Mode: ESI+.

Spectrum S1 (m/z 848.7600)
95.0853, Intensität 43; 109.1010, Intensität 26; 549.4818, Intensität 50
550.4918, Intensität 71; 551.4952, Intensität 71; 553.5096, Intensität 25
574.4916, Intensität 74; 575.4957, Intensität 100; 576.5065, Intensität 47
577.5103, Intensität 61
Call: Ion formula C53H100NO6+; adduct and structure open. The selected precursor is its M+2 isotope peak. tR 27.3 min.

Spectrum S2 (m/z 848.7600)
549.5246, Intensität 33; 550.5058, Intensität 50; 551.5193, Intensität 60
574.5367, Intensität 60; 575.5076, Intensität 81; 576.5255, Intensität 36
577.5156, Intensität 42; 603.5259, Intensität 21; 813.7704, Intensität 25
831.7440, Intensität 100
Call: Ion formula C53H100NO6+; adduct and structure open. The selected precursor is its M+2 isotope peak. tR 27.3 min.

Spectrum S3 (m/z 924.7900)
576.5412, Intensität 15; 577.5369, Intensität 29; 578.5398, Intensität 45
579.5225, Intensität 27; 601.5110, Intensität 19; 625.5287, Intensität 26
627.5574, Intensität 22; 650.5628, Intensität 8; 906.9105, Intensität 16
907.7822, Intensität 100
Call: Best ion formula, uncertain: C59H104NO6+. The selected precursor is its M+2 isotope peak. tR 27.3 min.

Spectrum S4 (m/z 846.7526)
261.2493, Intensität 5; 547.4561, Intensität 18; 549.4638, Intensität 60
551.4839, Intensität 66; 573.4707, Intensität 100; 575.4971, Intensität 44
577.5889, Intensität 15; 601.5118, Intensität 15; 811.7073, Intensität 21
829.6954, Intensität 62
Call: Ion formula C53H100NO6+; adduct and structure open. Much of the strong signal is not assigned to this ion. tR 27.4 min.

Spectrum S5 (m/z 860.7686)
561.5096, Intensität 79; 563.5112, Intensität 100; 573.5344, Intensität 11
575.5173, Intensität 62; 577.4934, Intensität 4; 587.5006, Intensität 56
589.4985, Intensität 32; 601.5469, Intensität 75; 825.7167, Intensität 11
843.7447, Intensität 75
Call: Ion formula C54H102NO6+; adduct and structure open. tR 27.4 min.

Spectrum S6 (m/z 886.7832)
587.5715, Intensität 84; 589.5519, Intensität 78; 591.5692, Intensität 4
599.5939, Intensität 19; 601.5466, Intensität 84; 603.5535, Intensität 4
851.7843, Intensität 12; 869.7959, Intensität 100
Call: Best ion formula, uncertain: C56H104NO6+. A better scan would help confirm this. tR 27.4 min.

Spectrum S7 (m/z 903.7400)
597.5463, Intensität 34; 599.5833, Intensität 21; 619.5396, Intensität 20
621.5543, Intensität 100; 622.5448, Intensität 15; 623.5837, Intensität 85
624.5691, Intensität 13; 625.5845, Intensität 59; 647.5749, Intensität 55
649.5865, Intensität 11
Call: Best ion formula, uncertain: C57H100NaO6+. A better scan would help confirm this. tR 27.5 min.

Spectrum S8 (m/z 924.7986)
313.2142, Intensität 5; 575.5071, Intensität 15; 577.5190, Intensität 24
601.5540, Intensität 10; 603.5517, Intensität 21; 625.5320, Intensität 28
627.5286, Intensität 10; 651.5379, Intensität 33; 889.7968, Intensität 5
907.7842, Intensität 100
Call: Ion formula C59H106NO6+; adduct and structure open. A better scan would help confirm this. tR 27.5 min.

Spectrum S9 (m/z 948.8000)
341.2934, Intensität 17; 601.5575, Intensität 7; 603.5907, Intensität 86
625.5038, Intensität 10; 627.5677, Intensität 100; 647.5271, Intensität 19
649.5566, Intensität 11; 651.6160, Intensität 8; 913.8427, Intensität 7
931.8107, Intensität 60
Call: Best ion formula, uncertain: C61H106NO6+. tR 27.5 min.

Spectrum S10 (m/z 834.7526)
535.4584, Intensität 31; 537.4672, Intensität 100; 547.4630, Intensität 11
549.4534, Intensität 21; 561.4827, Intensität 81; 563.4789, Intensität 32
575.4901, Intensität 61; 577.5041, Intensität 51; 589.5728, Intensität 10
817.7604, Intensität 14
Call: Ion formula C52H100NO6+; adduct and structure open. A better scan would help confirm this. tR 27.5 min.

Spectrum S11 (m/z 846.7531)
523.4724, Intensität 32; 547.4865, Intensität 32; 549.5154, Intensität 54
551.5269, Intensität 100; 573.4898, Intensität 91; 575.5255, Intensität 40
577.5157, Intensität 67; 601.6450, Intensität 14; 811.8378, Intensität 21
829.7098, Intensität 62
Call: Ion formula C53H100NO6+; adduct and structure open. tR 27.5 min.

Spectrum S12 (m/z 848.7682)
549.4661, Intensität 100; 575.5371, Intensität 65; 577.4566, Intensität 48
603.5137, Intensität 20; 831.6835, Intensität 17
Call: Best ion formula, uncertain: C53H102NO6+. A better scan would help confirm this. Much of the strong signal is not assigned to this ion. tR 27.6 min.

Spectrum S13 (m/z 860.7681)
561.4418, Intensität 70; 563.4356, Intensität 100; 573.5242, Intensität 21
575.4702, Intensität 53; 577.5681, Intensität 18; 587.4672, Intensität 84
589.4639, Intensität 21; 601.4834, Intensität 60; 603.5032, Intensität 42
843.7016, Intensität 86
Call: Best ion formula, uncertain: C54H102NO6+. tR 27.6 min.

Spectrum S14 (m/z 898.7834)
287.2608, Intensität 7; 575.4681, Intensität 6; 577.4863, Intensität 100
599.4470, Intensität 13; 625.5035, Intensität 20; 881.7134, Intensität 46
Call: Best ion formula, uncertain: C57H104NO6+. tR 27.6 min.

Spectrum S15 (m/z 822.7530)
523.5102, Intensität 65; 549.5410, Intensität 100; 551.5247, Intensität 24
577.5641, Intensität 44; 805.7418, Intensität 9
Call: Best ion formula, uncertain: C51H100NO6+. A better scan would help confirm this. tR 27.6 min.

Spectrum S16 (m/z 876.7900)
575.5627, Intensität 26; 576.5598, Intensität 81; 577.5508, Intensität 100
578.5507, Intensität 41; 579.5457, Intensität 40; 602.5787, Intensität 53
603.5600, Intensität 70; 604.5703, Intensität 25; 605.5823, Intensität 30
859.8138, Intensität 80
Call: Best ion formula, uncertain: C55H104NO6+. The selected precursor is its M+2 isotope peak. tR 27.6 min.

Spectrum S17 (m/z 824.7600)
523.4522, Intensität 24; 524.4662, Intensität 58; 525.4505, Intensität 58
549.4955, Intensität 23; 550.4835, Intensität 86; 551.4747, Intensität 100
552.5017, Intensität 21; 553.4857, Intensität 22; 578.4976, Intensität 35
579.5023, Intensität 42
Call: Best ion formula, uncertain: C51H100NO6+. The selected precursor is its M+2 isotope peak. tR 27.6 min.

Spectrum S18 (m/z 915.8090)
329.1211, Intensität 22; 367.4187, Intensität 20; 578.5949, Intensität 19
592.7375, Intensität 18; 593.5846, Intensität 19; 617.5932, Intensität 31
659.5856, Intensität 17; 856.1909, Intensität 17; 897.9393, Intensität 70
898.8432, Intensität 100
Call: Best ion formula, uncertain: C57H107N2O6+. This ion alone may not settle the call. tR 27.7 min.

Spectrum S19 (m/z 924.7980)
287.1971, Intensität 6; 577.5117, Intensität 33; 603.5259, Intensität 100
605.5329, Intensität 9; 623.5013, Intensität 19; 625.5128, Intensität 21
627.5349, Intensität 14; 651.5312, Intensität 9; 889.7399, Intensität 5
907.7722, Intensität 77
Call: Ion formula C59H106NO6+; adduct and structure open. A better scan would help confirm this. tR 27.7 min.

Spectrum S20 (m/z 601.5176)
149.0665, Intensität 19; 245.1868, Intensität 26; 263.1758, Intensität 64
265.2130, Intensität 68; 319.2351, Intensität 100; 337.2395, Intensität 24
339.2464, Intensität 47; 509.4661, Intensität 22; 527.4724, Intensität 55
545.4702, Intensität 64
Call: Best ion formula, uncertain: C39H69O4+. A better scan would help confirm this. Much of the strong signal is not assigned to this ion. tR 27.7 min.

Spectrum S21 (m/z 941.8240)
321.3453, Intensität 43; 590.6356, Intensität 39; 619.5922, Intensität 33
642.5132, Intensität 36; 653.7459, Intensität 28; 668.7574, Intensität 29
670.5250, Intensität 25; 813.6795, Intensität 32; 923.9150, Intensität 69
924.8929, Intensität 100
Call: Best ion formula, uncertain: C59H109N2O6+. This ion alone may not settle the call. tR 27.7 min.

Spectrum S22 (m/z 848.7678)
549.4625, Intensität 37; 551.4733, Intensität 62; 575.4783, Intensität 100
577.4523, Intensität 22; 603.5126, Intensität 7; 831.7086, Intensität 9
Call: Best ion formula, uncertain: C53H102NO6+. A better scan would help confirm this. Much of the strong signal is not assigned to this ion. tR 27.7 min.

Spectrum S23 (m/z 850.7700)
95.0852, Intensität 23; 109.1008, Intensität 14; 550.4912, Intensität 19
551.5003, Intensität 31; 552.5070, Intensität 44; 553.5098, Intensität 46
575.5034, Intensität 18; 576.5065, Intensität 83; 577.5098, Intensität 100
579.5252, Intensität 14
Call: Low-mass fragments fit 109.1008 C8H13+, 95.0852 C7H11+. tR 27.8 min.

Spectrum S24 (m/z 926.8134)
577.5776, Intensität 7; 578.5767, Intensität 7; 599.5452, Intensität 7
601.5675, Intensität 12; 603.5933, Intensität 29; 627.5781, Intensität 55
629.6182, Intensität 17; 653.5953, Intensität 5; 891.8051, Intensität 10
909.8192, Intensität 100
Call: Ion formula C59H108NO6+; adduct and structure open. A better scan would help confirm this. tR 27.8 min.

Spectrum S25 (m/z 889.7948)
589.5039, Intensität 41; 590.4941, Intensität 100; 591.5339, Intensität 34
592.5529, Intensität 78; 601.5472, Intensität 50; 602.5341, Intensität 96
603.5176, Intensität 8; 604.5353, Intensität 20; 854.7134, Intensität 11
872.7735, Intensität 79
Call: Best ion formula, uncertain: C55H105N2O6+. This ion alone may not settle the call. tR 27.8 min.

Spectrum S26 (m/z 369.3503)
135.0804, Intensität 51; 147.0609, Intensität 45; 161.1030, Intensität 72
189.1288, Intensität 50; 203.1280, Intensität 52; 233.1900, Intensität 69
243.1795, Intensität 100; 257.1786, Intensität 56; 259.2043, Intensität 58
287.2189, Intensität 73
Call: Ion formula C27H45+; adduct and structure open. A better scan would help confirm this. Much of the strong signal is not assigned to this ion. tR 27.8 min.

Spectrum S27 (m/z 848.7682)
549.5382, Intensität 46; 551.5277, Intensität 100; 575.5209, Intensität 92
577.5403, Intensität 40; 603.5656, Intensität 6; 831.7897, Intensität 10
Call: Ion formula C53H102NO6+; adduct and structure open. Likely class: Glycerolipids. A better scan would help confirm this. tR 27.9 min.

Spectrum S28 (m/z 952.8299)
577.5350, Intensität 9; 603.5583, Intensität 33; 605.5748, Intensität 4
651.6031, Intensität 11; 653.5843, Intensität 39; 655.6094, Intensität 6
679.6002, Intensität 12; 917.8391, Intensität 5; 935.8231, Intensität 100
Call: Best ion formula, uncertain: C61H110NO6+. A better scan would help confirm this. tR 27.9 min.

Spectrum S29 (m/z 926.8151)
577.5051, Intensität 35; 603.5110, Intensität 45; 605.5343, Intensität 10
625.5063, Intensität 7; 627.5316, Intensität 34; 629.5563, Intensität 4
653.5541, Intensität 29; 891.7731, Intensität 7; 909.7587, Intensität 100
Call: Ion formula C59H108NO6+; adduct and structure open. Much of the strong signal is not assigned to this ion. tR 28.0 min.

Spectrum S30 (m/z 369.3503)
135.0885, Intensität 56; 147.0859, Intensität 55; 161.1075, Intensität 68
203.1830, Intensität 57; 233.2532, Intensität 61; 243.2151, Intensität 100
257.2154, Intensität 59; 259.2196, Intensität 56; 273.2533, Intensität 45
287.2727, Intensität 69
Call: Best ion formula, uncertain: C27H45+. A better scan would help confirm this. Much of the strong signal is not assigned to this ion. tR 28.0 min.

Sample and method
MS platform: LTQ Velos ETD
Sample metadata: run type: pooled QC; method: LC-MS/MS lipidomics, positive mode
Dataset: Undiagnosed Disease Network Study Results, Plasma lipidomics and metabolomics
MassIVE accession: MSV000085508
